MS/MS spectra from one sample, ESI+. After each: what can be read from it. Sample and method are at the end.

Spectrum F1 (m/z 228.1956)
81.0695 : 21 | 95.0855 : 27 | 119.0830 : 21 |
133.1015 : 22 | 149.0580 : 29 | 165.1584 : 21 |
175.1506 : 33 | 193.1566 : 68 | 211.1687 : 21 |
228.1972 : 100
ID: Ion formula C13H26NO2+; adduct and structure open. This scan alone may not settle the call. Retention 3.3 min.

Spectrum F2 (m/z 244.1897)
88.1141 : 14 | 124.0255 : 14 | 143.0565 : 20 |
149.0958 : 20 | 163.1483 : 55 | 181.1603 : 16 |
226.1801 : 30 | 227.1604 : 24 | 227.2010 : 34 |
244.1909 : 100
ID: Tentative composition C13H26NO3+. Retention 3.3 min.

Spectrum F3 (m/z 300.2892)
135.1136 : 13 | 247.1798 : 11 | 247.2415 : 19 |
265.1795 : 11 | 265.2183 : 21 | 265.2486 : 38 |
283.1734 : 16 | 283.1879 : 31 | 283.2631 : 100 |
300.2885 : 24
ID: Ion formula C18H38NO2+; adduct and structure open. Retention 3.3 min.

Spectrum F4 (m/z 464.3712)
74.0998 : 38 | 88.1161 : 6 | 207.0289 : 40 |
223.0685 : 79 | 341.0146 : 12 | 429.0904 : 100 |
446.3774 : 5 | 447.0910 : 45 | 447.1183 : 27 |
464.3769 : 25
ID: Likely siloxane background ion. Retention 3.3 min.

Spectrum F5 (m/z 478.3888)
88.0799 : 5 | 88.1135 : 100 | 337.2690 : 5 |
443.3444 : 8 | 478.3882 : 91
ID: Ion formula C29H52NO4+; adduct and structure open. This scan alone may not settle the call. Retention 3.4 min.
Annotated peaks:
478.3882 = C29H52NO4+ (precursor)
88.1135 = C5H14N+

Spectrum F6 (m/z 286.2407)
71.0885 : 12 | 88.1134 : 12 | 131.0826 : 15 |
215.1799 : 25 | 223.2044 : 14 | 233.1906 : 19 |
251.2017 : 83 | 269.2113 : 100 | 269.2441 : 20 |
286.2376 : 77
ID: Tentative composition C16H32NO3+. Retention 3.4 min.
Annotated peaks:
286.2376 = C16H32NO3+ (precursor)
269.2113 = C16H29O3+ (loss of NH3)
251.2017 = C16H27O2+ (loss of H2O + NH3)
233.1906 = C16H25O+ (loss of 2 H2O + NH3)
223.2044 = C15H27O+ (loss of CH5NO2)
215.1799 = C16H23+ (loss of H9NO3)
88.1134 = C5H14N+ (loss of C11H18O3)

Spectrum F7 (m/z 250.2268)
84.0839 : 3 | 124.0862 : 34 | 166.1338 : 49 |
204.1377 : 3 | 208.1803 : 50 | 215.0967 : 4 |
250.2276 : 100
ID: Ion C15H28N3+, likely [M+H]+ of C15H27N3; structure open. Retention 3.5 min.
Annotated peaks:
250.2276 = C15H28N3+ (precursor)
208.1803 = C12H22N3+ (loss of C3H6)
166.1338 = C9H16N3+ (loss of C6H12)
124.0862 = C6H10N3+ (loss of C9H18)

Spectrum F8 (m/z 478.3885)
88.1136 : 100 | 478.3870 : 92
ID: Tentative composition C29H52NO4+. This scan alone may not settle the call. Retention 3.5 min.

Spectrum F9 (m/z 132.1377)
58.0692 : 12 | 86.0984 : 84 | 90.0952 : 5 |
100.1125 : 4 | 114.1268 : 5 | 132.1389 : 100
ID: By mass alone: 114.1268 C7H16N+, 100.1125 C6H14N+. Formula: undetermined. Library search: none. Retention 3.6 min.

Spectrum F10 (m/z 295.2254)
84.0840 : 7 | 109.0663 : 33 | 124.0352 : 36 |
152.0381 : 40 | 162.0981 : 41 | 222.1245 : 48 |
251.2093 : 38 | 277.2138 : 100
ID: Tentative composition C18H31O3+. This spectrum alone may not be enough to confirm it. Retention 3.6 min.

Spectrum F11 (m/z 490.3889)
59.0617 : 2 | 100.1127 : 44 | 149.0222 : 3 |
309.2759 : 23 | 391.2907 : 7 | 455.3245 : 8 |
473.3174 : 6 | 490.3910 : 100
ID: Ion C30H52NO4+, likely [M+H]+ of C30H51NO4; structure open. This scan alone may not settle the call. Retention 3.7 min.
Annotated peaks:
490.3910 = C30H52NO4+ (precursor)
100.1127 = C6H14N+

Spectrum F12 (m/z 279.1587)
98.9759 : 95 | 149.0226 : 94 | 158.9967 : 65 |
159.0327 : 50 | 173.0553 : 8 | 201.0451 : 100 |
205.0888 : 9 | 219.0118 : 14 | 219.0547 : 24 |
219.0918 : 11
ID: Tentative composition C16H23O4+. Possibly formed in the source. Retention 3.8 min.

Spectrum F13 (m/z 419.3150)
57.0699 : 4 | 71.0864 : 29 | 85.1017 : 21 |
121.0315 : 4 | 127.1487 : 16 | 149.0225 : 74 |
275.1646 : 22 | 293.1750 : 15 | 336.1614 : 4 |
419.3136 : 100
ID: Likely Diisononyl phthalate, CC(C)CCCCCCOC(=O)c1ccccc1C(=O)OCCCCCCC(C)C or a close isomer (C26H42O4, [M+H]+). Retention 4.6 min.
Annotated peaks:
419.3136 = C26H43O4+ (precursor)
293.1750 = C17H25O4+ (loss of C9H18)
275.1646 = C17H23O3+ (loss of C9H20O)
149.0225 = C8H5O3+
127.1487 = C9H19+
85.1017 = C6H13+
71.0864 = C5H11+
57.0699 = C4H9+
Ranked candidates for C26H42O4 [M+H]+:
Diisononyl phthalate, CC(C)CCCCCCOC(=O)c1ccccc1C(=O)OCCCCCCC(C)C, p=0.76
Bis(3,5,5-trimethylhexyl) phthalate, CC(CCOC(=O)c1ccccc1C(=O)OCCC(C)CC(C)(C)C)CC(C)(C)C, p=0.08
other, p=0.16

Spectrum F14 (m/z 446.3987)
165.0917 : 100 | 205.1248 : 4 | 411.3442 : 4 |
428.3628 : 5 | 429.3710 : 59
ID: Tentative composition C29H52NO2+. Retention 4.7 min.
Annotated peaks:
429.3710 = C29H49O2+ (loss of NH3)
165.0917 = C10H13O2+

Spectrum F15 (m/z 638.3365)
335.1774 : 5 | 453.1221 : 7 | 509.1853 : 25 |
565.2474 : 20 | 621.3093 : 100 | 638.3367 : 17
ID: Tentative composition C33H54NO7P2+. Retention 4.8 min.
Annotated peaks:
638.3367 = C33H54NO7P2+ (precursor)
621.3093 = C33H51O7P2+ (loss of NH3)
565.2474 = C29H43O7P2+ (loss of C4H11N)
509.1853 = C25H35O7P2+ (loss of C8H19N)
453.1221 = C21H27O7P2+ (loss of C12H27N)
Ranked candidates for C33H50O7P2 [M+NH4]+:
CC(C)(C)c1ccc(OP2OCC3(CO2)COP(=O)(Oc2ccc(C(C)(C)C)cc2C(C)(C)C)OC3)c(C(C)(C)C)c1, p=0.38
other, p=0.62

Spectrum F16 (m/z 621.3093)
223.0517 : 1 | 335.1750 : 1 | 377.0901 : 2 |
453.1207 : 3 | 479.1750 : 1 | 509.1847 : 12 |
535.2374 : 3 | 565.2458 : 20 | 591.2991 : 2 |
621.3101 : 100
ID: Tentative composition C33H51O7P2+. Retention 4.9 min.
Annotated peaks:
621.3101 = C33H51O7P2+ (precursor)
591.2991 = C32H49O6P2+ (loss of CH2O)
565.2458 = C29H43O7P2+ (loss of C4H8)
535.2374 = C28H41O6P2+ (loss of C5H10O)
509.1847 = C25H35O7P2+ (loss of C8H16)
479.1750 = C24H33O6P2+ (loss of C9H18O)
453.1207 = C21H27O7P2+ (loss of C12H24)
377.0901 = C15H23O7P2+
Ranked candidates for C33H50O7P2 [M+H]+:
CC(C)(C)c1ccc(OP2OCC3(CO2)COP(=O)(Oc2ccc(C(C)(C)C)cc2C(C)(C)C)OC3)c(C(C)(C)C)c1, p=0.39
other, p=0.61

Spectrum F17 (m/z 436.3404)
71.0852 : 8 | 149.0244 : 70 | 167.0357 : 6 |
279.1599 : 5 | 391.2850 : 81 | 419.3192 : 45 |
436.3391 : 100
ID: Ion C26H46NO4+, likely [M+NH4]+ of C26H42O4; structure open. Likely class: Benzene and substituted derivatives. This scan alone may not settle the call. Retention 4.9 min.
Annotated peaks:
436.3391 = C26H46NO4+ (precursor)
419.3192 = C26H43O4+ (loss of NH3)
391.2850 = C24H39O4+ (loss of C2H7N)
279.1599 = C16H23O4+ (loss of C10H23N)
149.0244 = C8H5O3+
71.0852 = C5H11+

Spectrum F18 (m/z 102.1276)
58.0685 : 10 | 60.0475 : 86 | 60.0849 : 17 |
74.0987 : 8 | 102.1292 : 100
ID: Tentative composition C6H16N+. Retention 4.9 min.

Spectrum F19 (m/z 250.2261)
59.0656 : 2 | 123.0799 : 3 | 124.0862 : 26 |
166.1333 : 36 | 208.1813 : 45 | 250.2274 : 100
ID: Ion C15H28N3+, likely [M+H]+ of C15H27N3; structure open. Retention 5.0 min.
Annotated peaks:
250.2274 = C15H28N3+ (precursor)
208.1813 = C12H22N3+ (loss of C3H6)
166.1333 = C9H16N3+ (loss of C6H12)
124.0862 = C6H10N3+ (loss of C9H18)

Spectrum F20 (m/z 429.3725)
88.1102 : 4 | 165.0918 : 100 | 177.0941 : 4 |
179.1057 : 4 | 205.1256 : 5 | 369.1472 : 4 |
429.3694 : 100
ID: Tentative composition C29H49O2+. This scan alone may not settle the call. Retention 5.0 min.
Annotated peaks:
429.3694 = C29H49O2+ (precursor)
179.1057 = C11H15O2+
165.0918 = C10H13O2+

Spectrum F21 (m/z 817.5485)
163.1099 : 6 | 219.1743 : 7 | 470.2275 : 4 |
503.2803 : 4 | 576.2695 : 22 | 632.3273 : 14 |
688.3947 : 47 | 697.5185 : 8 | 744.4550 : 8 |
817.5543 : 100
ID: Tentative composition C48H73N4O7+. This scan alone may not settle the call. Retention 5.0 min.
Annotated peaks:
817.5543 = C48H73N4O7+ (precursor)
744.4550 = C44H62N3O7+ (loss of C4H11N)
688.3947 = C40H54N3O7+ (loss of C8H19N)
576.2695 = C32H38N3O7+
503.2803 = C32H39O5+
470.2275 = C25H32N3O6+
219.1743 = C15H23O+

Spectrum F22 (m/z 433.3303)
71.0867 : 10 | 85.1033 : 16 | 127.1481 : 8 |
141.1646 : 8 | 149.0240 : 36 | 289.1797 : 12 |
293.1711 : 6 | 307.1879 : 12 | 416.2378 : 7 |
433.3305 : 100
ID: Ion C27H45O4+, likely [M+H]+ of C27H44O4; structure open. This scan alone may not settle the call. Retention 5.1 min.
Annotated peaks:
433.3305 = C27H45O4+ (precursor)
289.1797 = C18H25O3+ (loss of C9H20O)
149.0240 = C8H5O3+
141.1646 = C10H21+
127.1481 = C9H19+
71.0867 = C5H11+
Ranked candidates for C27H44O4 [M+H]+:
2-O-decyl 1-O-nonyl benzene-1,2-dicarboxylate, CCCCCCCCCCOC(=O)c1ccccc1C(=O)OCCCCCCCCC, p=0.13
other, p=0.87

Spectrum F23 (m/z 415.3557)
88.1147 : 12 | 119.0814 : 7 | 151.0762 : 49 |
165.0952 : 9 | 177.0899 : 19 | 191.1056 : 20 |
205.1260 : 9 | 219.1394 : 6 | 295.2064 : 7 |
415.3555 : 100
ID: Tentative composition C28H47O2+. This scan alone may not settle the call. Retention 5.2 min.
Annotated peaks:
415.3555 = C28H47O2+ (precursor)
219.1394 = C14H19O2+ (loss of C14H28)
191.1056 = C12H15O2+
177.0899 = C11H13O2+
151.0762 = C9H11O2+
Ranked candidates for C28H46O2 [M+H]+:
CC(C)=CCCC(C)CCCC(C)CCCC1(C)CCc2cc(O)c(C)c(C)c2O1, p=0.14
CC(C)=CCCC(C)CCCC(C)CCCC1(C)CCc2c(C)c(O)cc(C)c2O1, p=0.08
other, p=0.78

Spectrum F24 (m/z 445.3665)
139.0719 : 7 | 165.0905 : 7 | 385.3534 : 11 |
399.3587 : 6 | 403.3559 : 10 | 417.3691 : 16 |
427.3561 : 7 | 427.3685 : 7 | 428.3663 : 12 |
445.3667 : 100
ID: Tentative composition C29H49O3+. This scan alone may not settle the call. Retention 5.2 min.

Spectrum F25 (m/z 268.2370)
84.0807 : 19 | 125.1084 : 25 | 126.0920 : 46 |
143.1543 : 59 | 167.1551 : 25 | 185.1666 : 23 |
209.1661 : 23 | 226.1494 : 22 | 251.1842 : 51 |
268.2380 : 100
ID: By mass alone: 167.1551 C10H19N2+, 143.1543 C8H19N2+, 84.0807 C5H10N+. Possible markers: 84.0807 (lysine or pipecolate immonium). Formula: undetermined. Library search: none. Retention 5.4 min.

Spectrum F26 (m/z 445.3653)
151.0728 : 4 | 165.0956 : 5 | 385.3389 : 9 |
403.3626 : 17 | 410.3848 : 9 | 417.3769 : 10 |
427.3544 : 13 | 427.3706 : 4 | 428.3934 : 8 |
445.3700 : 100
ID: Ion formula C29H49O3+; adduct and structure open. This scan alone may not settle the call. Retention 6.4 min.

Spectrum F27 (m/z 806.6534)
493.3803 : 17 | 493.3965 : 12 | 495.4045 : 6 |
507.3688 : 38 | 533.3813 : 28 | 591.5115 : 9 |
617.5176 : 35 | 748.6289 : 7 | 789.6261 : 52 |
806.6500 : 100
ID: Tentative composition C48H88NO8+. This scan alone may not settle the call. Retention 7.0 min.
Annotated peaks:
806.6500 = C48H88NO8+ (precursor)
789.6261 = C48H85O8+ (loss of NH3)
617.5176 = C39H69O5+ (loss of C9H19NO3)
533.3813 = C32H53O6+
507.3688 = C30H51O6+
495.4045 = C30H55O5+

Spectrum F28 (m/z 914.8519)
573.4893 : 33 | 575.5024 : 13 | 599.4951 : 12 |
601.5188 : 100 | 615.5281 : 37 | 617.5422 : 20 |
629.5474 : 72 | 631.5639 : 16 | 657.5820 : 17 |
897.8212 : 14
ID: Tentative composition C59H112NO5+. Retention 11.2 min.
Annotated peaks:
897.8212 = C59H109O5+ (loss of NH3)
657.5820 = C43H77O4+
631.5639 = C41H75O4+
629.5474 = C41H73O4+
601.5188 = C39H69O4+
575.5024 = C37H67O4+
573.4893 = C37H65O4+

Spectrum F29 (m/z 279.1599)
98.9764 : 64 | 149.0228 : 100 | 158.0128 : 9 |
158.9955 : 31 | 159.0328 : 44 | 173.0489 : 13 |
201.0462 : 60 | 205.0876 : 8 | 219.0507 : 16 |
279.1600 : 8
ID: Reads as calcium adduct ion (CaC10H27N2O4+). Retention 11.5 min.

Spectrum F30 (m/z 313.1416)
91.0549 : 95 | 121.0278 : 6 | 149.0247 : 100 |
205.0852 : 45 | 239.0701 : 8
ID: Likely Benzyl butyl phthalate, CCCCOC(=O)c1ccccc1C(=O)OCc1ccccc1 or a close isomer (C19H20O4, [M+H]+). Retention 11.6 min.
Annotated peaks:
239.0701 = C15H11O3+ (loss of C4H10O)
205.0852 = C12H13O3+ (loss of C7H8O)
149.0247 = C8H5O3+ (loss of C11H16O)
121.0278 = C7H5O2+ (loss of C12H16O2)
91.0549 = C7H7+
Ranked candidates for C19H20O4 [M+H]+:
Benzyl butyl phthalate, CCCCOC(=O)c1ccccc1C(=O)OCc1ccccc1, p=0.45
other, p=0.55

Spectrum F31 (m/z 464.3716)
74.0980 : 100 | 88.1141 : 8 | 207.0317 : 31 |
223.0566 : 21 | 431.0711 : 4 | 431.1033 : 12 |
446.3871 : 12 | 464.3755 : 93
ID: Tentative composition C28H50NO4+. This scan alone may not settle the call. Retention 11.6 min.

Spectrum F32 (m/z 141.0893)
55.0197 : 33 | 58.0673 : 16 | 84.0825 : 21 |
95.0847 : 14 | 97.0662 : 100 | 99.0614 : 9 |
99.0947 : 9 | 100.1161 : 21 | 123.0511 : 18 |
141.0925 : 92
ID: Precursor loses CH2O2 to 95.0847. By mass alone: 97.0662 C6H9O+. Formula: undetermined. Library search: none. Retention 17.9 min.

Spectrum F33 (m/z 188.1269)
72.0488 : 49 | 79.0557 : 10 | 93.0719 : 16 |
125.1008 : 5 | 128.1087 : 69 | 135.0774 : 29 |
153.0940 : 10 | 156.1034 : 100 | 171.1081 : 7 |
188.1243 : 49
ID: Tentative composition C9H18NO3+. This scan alone may not settle the call. Much of the strong signal is not assigned to this ion. Retention 17.9 min.

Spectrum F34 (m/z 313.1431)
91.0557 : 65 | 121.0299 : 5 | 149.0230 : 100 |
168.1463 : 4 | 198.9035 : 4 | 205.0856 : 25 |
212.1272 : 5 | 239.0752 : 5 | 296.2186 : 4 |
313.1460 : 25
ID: Likely Benzyl butyl phthalate, CCCCOC(=O)c1ccccc1C(=O)OCc1ccccc1 or a close isomer (C19H20O4, [M+H]+). This scan alone may not settle the call. Retention 18.0 min.
Annotated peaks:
313.1460 = C19H21O4+ (precursor)
205.0856 = C12H13O3+ (loss of C7H8O)
149.0230 = C8H5O3+ (loss of C11H16O)
121.0299 = C7H5O2+ (loss of C12H16O2)
91.0557 = C7H7+
Ranked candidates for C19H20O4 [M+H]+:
Benzyl butyl phthalate, CCCCOC(=O)c1ccccc1C(=O)OCc1ccccc1, p=0.80
other, p=0.20

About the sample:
Method: positive ion mode
Run type: pooled QC
Dataset: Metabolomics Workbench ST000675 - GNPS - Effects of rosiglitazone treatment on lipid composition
